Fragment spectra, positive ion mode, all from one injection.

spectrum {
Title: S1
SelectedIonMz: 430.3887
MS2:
311.295   1000 [C20H39O2+]
312.298   185
430.390   101 [C25H52NO4+ precursor]
}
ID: Tentatively bis(2-hydroxyethyl)-methyl-(2-octadecanoyloxyethyl)azanium, CCCCCCCCCCCCCCCCCC(=O)OCC[N+](C)(CCO)CCO or a related isomer (C25H52NO4, [M]+). Confidence 0.62. Retention time: 534 s.
Structure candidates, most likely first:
  bis(2-hydroxyethyl)-methyl-(2-octadecanoyloxyethyl)azanium, CCCCCCCCCCCCCCCCCC(=O)OCC[N+](C)(CCO)CCO as [M]+ (0.62)
  2-(2-prop-2-enoxyethoxy)ethyl octadecanoate, C=CCOCCOCCOC(=O)CCCCCCCCCCCCCCCCC as [M+NH4]+ (0.04)
  2-[2-[2-(methylamino)ethoxy]ethoxy]ethyl octadecanoate, CCCCCCCCCCCCCCCCCC(=O)OCCOCCOCCNC as [M+H]+ (0.03)
  not listed (0.31)

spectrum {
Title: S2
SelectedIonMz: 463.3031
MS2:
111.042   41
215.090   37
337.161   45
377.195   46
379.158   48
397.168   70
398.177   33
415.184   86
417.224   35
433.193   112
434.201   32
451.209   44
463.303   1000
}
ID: The ion is C25H44NaO6+. This ion alone may not settle the call. Retention time: 510 s.

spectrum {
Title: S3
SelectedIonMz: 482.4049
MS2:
89.060   64
113.133   61 [C8H17+]
127.152   103
133.087   1000
134.092   72
151.095   71 [C6H15O4+]
177.112   557
178.117   76
183.210   123 [C13H27+]
195.125   104
239.148   151 [C10H23O6+]
271.263   82
283.174   535 [C12H27O7+]
284.178   83
315.287   62
377.326   65 [C21H45O5+]
421.343   59
465.376   159 [C25H53O7+]
466.383   62
}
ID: C25H56NO7+; most likely C25H52O7 as [M+NH4]+. No structure assigned. Likely class: Organooxygen compounds. Confidence 0.87. Retention time: 553 s.
Structure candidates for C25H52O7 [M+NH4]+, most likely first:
  CCCCCCCCCCCCCOCCOCCOCCOCCOCCOCCO (0.24)
  CCCCCCCCCCCC(C)OCCOCCOCCOCCOCCOCCO (in silico) (0.08)
  not listed (0.68)

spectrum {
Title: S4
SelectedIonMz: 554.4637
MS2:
133.087   1000
134.091   119
151.099   55
155.178   43 [C11H23+]
177.112   606
178.116   65
195.125   72
211.240   101 [C15H31+]
212.246   58
221.139   121
239.149   80 [C10H23O6+]
255.267   44 [C17H35O+]
283.174   69 [C12H27O7+]
299.294   112 [C19H39O2+]
327.199   389 [C14H31O8+]
328.205   107
343.317   79
344.324   41
493.399   46
537.434   229 [C29H61O8+]
538.441   75
554.462   53 [C29H64NO8+ precursor]
}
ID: Tentatively CCCCCCCCCCCCCCCOCCOCCOCCOCCOCCOCCOCCO or a related isomer (C29H60O8, [M+NH4]+). Likely class: Organooxygen compounds. Confidence 0.55. Retention time: 608 s.
Structure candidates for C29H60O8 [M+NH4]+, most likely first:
  CCCCCCCCCCCCCCCOCCOCCOCCOCCOCCOCCOCCO (0.55)
  not listed (0.45)

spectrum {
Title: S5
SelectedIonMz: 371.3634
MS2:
283.263   332 [C18H35O2+]
284.267   85
310.310   1000 [C20H40NO+]
311.313   246
354.335   153 [C22H44NO2+]
355.336   33
371.367   37 [C22H47N2O2+ precursor]
}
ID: C22H47N2O2+; most likely C22H46N2O2 as [M+H]+. No structure assigned. Confidence 0.99. Retention time: 500 s.
Structure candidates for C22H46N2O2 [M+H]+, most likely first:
  N-[2-(2-hydroxyethylamino)ethyl]octadecanamide, CCCCCCCCCCCCCCCCCC(=O)NCCNCCO (0.30)
  N-(2-aminoethyl)-N-(2-hydroxyethyl)octadecanamide, CCCCCCCCCCCCCCCCCC(=O)N(CCN)CCO (0.03)
  not listed (0.67)

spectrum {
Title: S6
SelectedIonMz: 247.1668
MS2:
107.061   127 [C6H7N2+]
124.088   1000 [C6H10N3+]
125.090   65
148.087   401 [C8H10N3+]
165.114   169 [C8H13N4+]
189.113   33
206.139   30
}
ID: Ion formula probably C12H19N6+. Confidence 0.74. Retention time: 854 s.

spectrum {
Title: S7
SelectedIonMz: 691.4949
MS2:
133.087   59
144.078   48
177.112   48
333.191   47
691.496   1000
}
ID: C35H72NaO11+; most likely C35H72O11 as [M+Na]+. No structure assigned. This ion alone may not settle the call. Confidence 0.77. Retention time: 596 s.

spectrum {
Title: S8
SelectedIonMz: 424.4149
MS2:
123.118   624 [C9H15+]
140.147   178
424.416   1000 [C27H54NO2+ precursor]
}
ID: Ion formula probably C27H54NO2+. This ion alone may not settle the call. Confidence 0.59. Retention time: 599 s.

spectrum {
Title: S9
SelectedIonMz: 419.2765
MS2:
293.139   62 [C14H22NaO5+]
297.279   121 [C19H37O2+]
298.282   76
333.165   57 [C17H26NaO5+]
419.278   1000 [C23H40NaO5+ precursor]
}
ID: Ion formula probably C23H40NaO5+. Confidence 0.55. Retention time: 513 s.

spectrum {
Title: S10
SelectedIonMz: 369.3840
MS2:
324.325   1000 [C21H42NO+]
325.333   222
369.383   235 [C23H49N2O+ precursor]
}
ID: Likely Stearamidopropyl dimethylamine, CCCCCCCCCCCCCCCCCC(=O)NCCCN(C)C or a close isomer (C23H48N2O, [M+H]+). Likely class: Fatty Acyls. Confidence 0.80. Retention time: 520 s.
Structure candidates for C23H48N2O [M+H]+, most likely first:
  Stearamidopropyl dimethylamine, CCCCCCCCCCCCCCCCCC(=O)NCCCN(C)C (0.80)
  not listed (0.20)

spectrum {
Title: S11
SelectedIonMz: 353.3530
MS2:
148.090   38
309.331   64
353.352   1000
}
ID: The ion is C22H45N2O+. This scan alone may not settle the call. Retention time: 519 s.

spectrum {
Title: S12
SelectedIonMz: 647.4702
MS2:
133.087   11
144.077   20
166.088   34
177.113   14
421.240   12 [C18H38NaO9+]
647.471   1000 [C33H68NaO10+ precursor]
}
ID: C33H68NaO10+; most likely C33H68O10 as [M+Na]+. No structure assigned. This scan alone may not settle the call. Confidence 0.70. Retention time: 599 s.
Structure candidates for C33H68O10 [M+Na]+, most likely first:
  CCCCCCCCCCCCCCCOCCOCCOCCOCCOCCOCCOCCOCCOCCO (0.15)
  CCCCCCCCCCCCOCC(C)OCC(C)OCC(C)OCCOCCOCCOCCOCCOCCO (0.06)
  CCCCCCCCCCCCCOCCOCCOCCOCCOCCOCCOCCOCCOCCOCC (0.05)
  not listed (0.74)

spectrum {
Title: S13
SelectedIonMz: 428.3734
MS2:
309.279   1000 [C20H37O2+]
310.282   232
311.284   41
428.372   117 [C25H50NO4+ precursor]
}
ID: Tentatively CCCCCCCCC=CCCCCCCCC(=O)OCC[N+](C)(CCO)CCO or a related isomer (C25H50NO4, [M]+). Confidence 0.59. Retention time: 504 s.
Structure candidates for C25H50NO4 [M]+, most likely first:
  CCCCCCCCC=CCCCCCCCC(=O)OCC[N+](C)(CCO)CCO (0.59)
  not listed (0.41)

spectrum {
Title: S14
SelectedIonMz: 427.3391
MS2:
324.323   29
339.325   80 [C22H43O2+]
425.415   41
427.339   1000 [C23H48NaO5+ precursor]
}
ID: Tentatively 2-[2-[2-(2-pentadecoxyethoxy)ethoxy]ethoxy]ethanol, CCCCCCCCCCCCCCCOCCOCCOCCOCCO or a related isomer (C23H48O5, [M+Na]+). Likely class: Organooxygen compounds. This ion alone may not settle the call. Confidence 0.64. Retention time: 597 s.

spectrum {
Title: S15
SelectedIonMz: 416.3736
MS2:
271.159   53
293.135   75
297.278   1000 [C19H37O2+]
298.284   203
299.287   84
395.173   88
416.378   93 [C24H50NO4+ precursor]
}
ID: Ion formula probably C24H50NO4+. Confidence 0.75. Retention time: 514 s.
Structure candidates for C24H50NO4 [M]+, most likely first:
  CCCCCCCCCCCCCCCCC(=O)OCC[N+](C)(CCO)CCO (in silico) (0.11)
  not listed (0.89)

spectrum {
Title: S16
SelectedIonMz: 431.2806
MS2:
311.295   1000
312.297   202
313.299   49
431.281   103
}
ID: Ion formula probably C26H39O5+. This scan alone may not settle the call. Retention time: 539 s.

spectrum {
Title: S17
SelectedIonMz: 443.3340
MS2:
121.103   41 [C9H13+]
161.045   45
311.294   652 [C20H39O2+]
312.294   193
443.334   1000 [C23H48NaO6+ precursor]
}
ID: C23H48NaO6+; most likely C23H48O6 as [M+Na]+. No structure assigned. Likely class: Organooxygen compounds. This ion alone may not settle the call. Confidence 0.81. Retention time: 566 s.

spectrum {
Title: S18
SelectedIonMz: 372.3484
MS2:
283.264   1000 [C18H35O2+]
284.266   153
310.310   116 [C20H40NO+]
311.314   41
372.348   74 [C22H46NO3+ precursor]
}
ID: C22H46NO3+; most likely C22H45NO3 as [M+H]+. No structure assigned. Confidence 0.82. Retention time: 501 s.
Structure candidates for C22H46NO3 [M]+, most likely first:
  2-hexadecanoyloxyethyl-(2-hydroxyethyl)-dimethylazanium, CCCCCCCCCCCCCCCC(=O)OCC[N+](C)(C)CCO (0.11)
  not listed (0.89)

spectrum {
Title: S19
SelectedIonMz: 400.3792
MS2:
311.294   1000 [C20H39O2+]
312.298   208
313.301   36
400.378   70 [C24H50NO3+ precursor]
}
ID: Tentatively 2-hydroxyethyl-dimethyl-(2-octadecanoyloxyethyl)azanium, CCCCCCCCCCCCCCCCCC(=O)OCC[N+](C)(C)CCO or a related isomer (C24H50NO3, [M]+). Confidence 0.59. Retention time: 549 s.
Structure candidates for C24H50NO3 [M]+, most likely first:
  2-hydroxyethyl-dimethyl-(2-octadecanoyloxyethyl)azanium, CCCCCCCCCCCCCCCCCC(=O)OCC[N+](C)(C)CCO (0.59)
  not listed (0.41)

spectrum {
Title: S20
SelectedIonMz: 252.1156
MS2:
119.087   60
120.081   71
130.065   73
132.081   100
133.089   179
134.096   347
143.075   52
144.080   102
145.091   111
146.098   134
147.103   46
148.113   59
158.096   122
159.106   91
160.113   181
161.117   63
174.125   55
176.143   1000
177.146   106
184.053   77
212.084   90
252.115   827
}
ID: Candidate ion formulas, none certain: C12H18N3OS+ (89% of fragment height). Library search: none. Retention time: 854 s.

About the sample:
Organism listed for the study: Homo sapiens
Mass spectrometer: maXis
Health: no asthma
Material: child mattress dust
Project: Mattress Dust
Accession: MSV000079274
